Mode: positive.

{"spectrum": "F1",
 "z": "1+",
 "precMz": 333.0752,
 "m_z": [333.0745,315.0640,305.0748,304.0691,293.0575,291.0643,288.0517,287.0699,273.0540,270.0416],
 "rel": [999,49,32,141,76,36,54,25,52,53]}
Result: Ion formula probably C20H13O5+. A better scan would help confirm this. Elutes at 303 s.

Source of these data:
Source: Alternaria
Mass spectrometer: Q Exactive
Study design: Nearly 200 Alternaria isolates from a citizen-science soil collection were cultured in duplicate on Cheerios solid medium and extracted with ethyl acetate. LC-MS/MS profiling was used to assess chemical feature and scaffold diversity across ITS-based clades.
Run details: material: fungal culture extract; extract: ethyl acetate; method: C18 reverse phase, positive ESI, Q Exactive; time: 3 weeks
Title: Chemical and Genetic Fungal Diversity
Tags: LCMS, ALTERNARIA
